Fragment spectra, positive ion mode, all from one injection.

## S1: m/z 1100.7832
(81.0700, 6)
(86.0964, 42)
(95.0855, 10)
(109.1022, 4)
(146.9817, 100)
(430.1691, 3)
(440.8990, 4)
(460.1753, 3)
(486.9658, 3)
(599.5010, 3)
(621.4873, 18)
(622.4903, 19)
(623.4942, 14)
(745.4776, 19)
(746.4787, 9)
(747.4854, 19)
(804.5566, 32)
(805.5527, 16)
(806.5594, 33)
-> Fragments with one fitting formula: 95.0855 C7H11+, 86.0964 C5H12N+, 81.0700 C6H9+. Often a marker: 86.0964 (leucine or isoleucine immonium); isomers are possible. It comes off at 314 s.

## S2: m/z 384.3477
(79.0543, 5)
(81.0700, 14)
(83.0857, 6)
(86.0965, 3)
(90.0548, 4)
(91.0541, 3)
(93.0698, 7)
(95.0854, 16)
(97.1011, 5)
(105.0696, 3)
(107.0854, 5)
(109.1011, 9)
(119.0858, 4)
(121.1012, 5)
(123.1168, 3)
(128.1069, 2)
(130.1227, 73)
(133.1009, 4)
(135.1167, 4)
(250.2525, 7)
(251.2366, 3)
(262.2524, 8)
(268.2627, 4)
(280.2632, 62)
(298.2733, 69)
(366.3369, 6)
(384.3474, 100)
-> A weak lead: Cer 23:1;O2, C23H45NO3, [M+H]+. It comes off at 315 s.

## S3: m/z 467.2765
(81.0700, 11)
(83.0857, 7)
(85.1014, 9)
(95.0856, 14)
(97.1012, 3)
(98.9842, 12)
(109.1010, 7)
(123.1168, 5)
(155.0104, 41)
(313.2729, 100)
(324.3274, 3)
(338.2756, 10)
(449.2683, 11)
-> Precursor loses H2O to 449.2683. Assigned ions: 313.2729 C19H37O3+, 155.0104 C3H8O5P+. Tentative composition C22H44O8P+. It comes off at 315 s.

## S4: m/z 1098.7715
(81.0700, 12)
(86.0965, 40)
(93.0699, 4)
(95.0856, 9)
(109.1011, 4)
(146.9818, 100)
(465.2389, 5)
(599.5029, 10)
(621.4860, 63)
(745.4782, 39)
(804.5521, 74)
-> Fragments with one fitting formula: 95.0856 C7H11+, 86.0965 C5H12N+, 81.0700 C6H9+. Often a marker: 86.0965 (leucine or isoleucine immonium); isomers are possible. It comes off at 317 s.

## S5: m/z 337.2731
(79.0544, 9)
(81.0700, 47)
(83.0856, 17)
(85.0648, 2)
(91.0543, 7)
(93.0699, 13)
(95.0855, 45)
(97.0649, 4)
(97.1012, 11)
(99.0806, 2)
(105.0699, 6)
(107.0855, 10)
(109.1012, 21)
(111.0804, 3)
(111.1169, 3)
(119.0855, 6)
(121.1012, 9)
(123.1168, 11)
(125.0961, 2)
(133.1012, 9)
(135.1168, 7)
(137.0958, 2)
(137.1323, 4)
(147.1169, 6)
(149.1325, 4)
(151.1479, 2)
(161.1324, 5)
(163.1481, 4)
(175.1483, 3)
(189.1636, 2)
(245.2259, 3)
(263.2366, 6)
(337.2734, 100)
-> Fragment formulas: 95.0855 C7H11+, 81.0700 C6H9+. A weak lead: MG 18:2, C21H38O4, [M+H-H2O]+. It comes off at 318 s.

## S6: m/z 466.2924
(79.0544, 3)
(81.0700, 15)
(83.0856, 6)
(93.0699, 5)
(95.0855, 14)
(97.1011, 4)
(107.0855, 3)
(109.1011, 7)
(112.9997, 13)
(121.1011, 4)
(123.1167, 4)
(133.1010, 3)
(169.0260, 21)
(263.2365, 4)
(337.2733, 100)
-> [M+NH4]+ of C22H41O7P; a weak lead is CCCCCC=CCC=CCCCCCCCC(=O)OCC(O)COP(=O)(O)OC or something close to it. It comes off at 318 s.
Candidates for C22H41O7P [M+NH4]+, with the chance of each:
- CCCCCC=CCC=CCCCCCCCC(=O)OCC(O)COP(=O)(O)OC (52%)
- CCCCCC=CCC=CCCCCCCCC(=O)OC(CO)COP(=O)(O)OC (in silico) (4%)
- not listed (44%)

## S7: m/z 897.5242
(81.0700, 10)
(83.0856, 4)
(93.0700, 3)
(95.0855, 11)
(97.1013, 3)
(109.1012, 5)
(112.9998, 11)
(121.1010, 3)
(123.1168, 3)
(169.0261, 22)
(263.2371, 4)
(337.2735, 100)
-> C44H83O14P2+; most likely C22H41O7P as [2M+H]+. No structure assigned. This ion alone may not settle the call. It comes off at 319 s.

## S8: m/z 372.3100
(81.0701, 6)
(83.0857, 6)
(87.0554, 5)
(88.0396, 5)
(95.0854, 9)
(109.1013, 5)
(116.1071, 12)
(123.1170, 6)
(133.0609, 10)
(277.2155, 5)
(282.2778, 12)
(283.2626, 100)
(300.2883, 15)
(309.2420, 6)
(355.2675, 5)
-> Fragment formulas: 300.2883 C18H38NO2+, 283.2626 C18H35O2+, 116.1071 C6H14NO+. Tentative composition C21H42NO4+. It comes off at 319 s.

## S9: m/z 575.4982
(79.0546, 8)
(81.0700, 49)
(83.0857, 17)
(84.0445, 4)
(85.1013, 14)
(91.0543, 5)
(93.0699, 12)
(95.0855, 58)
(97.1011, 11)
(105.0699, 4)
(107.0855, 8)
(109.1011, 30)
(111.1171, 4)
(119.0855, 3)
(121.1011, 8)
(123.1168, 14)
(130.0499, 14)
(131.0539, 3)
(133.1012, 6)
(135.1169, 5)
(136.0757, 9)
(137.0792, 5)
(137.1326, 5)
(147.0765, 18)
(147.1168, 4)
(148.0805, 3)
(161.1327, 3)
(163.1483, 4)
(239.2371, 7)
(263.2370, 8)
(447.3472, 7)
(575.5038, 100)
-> Fragments with one fitting formula: 130.0499 C5H8NO3+, 109.1011 C8H13+, 95.0855 C7H11+, 83.0857 C6H11+, 81.0700 C6H9+. Tentative formulas, best first: C32H67N2O6+ (score 0.51, explains 96%). It comes off at 320 s.

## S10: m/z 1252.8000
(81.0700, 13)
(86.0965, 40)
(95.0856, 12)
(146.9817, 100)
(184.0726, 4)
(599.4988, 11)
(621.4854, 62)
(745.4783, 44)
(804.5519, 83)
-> Fragments with one fitting formula: 95.0856 C7H11+, 86.0965 C5H12N+, 81.0700 C6H9+. It comes off at 320 s.

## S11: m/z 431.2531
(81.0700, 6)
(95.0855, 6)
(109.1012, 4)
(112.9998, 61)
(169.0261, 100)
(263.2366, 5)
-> Tentative composition C22H40O6P+. This ion alone may not settle the call. It comes off at 320 s.

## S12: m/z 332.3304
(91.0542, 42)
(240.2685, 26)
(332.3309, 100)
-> Fragments: 240.2685 C16H34N+, 91.0542 C7H7+. [M]+ of C23H42N: Benzyl-dimethyl-tetradecylammonium, CCCCCCCCCCCCCC[N+](C)(C)Cc1ccccc1, or an isomer much like it. It comes off at 320 s.
Candidates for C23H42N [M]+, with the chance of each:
- Benzyl-dimethyl-tetradecylammonium, CCCCCCCCCCCCCC[N+](C)(C)Cc1ccccc1 (97%)
- not listed (3%)

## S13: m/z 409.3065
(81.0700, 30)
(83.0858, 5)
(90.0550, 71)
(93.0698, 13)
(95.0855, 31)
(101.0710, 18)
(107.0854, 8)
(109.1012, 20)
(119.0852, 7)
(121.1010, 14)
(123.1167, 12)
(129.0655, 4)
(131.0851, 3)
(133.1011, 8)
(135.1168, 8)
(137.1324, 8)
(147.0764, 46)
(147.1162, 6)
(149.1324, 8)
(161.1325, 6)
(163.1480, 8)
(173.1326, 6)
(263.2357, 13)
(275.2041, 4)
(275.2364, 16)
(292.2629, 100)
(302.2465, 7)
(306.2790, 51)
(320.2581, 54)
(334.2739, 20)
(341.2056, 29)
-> Precursor loses C2H5NO2 to 334.2739. Probably FA 18:2 amide of glutamine, C23H40N2O4, as [M+H]+. A better scan would help confirm this. It comes off at 321 s.

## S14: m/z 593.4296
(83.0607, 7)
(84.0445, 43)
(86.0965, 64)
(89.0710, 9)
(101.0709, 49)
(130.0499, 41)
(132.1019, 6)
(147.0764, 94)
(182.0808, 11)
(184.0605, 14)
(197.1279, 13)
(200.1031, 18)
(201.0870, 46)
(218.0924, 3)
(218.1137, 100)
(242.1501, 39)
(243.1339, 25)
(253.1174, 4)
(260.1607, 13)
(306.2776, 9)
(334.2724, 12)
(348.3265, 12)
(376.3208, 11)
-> Tentative composition C32H57N4O6+. It comes off at 321 s.

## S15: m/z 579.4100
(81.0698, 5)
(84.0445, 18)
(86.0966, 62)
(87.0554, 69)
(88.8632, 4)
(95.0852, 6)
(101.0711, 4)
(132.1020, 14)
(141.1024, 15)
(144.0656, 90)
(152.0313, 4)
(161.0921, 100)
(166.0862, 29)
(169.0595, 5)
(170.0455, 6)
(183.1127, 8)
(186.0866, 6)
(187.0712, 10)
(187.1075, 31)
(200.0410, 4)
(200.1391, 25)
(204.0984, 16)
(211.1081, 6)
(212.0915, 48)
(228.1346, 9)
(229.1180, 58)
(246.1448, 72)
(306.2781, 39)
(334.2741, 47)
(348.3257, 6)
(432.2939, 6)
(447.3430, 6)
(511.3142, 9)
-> Fragments with one fitting formula: 144.0656 C6H10NO3+, 95.0852 C7H11+, 87.0554 C3H7N2O+, 86.0966 C5H12N+, 84.0445 C4H6NO+. Often a marker: 86.0966 (leucine or isoleucine immonium), 84.0445 (glutamate or glutamine fragment); isomers are possible. It comes off at 323 s.

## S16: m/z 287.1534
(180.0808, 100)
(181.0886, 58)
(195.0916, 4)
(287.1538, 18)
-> Fragments: 195.0916 C13H11N2+, 180.0808 C13H10N+. C20H19N2+; most likely C20H18N2 as [M+H]+. No structure assigned. It comes off at 323 s.

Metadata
Sample origin: Zea mays
Acquired on: Q-Exactive
Preparation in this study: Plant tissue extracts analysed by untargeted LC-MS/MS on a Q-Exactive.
This injection: treatment: uninoculated control; material: seed; time: time point T2
Study: Corn Time Laps II
Repository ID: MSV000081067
